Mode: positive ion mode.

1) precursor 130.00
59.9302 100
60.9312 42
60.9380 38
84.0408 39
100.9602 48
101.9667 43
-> Likely inorganic or metal-containing ion. Eluted at 952 s.

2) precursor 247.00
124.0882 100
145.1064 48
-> Likely inorganic or metal-containing ion. This scan alone may not settle the call. Eluted at 953 s.

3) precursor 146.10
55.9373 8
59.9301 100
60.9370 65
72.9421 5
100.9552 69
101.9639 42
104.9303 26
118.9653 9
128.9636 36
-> Likely inorganic or metal-containing ion. Eluted at 954 s.

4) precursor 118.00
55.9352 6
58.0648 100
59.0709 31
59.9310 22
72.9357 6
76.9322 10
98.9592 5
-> Likely inorganic or metal-containing ion. This scan alone may not settle the call. Eluted at 955 s.

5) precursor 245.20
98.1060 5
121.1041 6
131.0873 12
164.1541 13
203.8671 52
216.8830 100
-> Likely inorganic or metal-containing ion. This scan alone may not settle the call. Eluted at 955 s.

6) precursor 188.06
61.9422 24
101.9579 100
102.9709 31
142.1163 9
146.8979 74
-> Likely inorganic or metal-containing ion. This scan alone may not settle the call. Eluted at 954 s.

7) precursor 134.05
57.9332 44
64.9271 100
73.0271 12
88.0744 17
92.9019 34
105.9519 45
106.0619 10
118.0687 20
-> Likely inorganic or metal-containing ion. Eluted at 954 s.

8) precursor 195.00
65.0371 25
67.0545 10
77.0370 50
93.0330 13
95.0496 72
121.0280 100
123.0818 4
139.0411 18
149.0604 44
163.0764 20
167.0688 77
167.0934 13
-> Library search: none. No confident formula. Low-mass fragments fit 121.0280 C7H5O2+. Eluted at 955 s.

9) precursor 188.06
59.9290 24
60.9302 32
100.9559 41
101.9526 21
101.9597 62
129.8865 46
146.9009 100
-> Likely inorganic or metal-containing ion. Eluted at 956 s.

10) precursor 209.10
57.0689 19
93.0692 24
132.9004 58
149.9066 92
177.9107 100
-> Likely inorganic or metal-containing ion. This scan alone may not settle the call. Eluted at 955 s.

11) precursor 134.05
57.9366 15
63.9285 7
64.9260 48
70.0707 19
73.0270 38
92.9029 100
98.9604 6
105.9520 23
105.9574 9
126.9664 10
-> Likely inorganic or metal-containing ion. Eluted at 956 s.

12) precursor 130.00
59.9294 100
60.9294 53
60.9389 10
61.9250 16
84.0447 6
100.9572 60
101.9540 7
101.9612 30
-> Likely inorganic or metal-containing ion. Eluted at 955 s.

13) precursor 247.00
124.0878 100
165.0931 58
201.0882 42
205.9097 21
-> Likely inorganic or metal-containing ion. This scan alone may not settle the call. Eluted at 955 s.

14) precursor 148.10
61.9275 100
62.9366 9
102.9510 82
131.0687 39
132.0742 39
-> Likely inorganic or metal-containing ion. This scan alone may not settle the call. Eluted at 954 s.

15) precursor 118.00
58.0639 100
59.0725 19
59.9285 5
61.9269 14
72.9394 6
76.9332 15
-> Likely inorganic or metal-containing ion. This scan alone may not settle the call. Eluted at 952 s.

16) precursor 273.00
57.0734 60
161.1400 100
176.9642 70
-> Likely inorganic or metal-containing ion. This scan alone may not settle the call. Eluted at 953 s.

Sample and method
Organism or sample type: Mus musculus
MS platform: ABI Sciex 5600 TripleTOF
Sample metadata: genotype: Ahr knockout (Ahr-/-); treatment: none (chow diet); material: serum; chromatography: Reversed phase; ACQUITY UPLC BEH C18 (100 x 2.1mm,1.7um)
Data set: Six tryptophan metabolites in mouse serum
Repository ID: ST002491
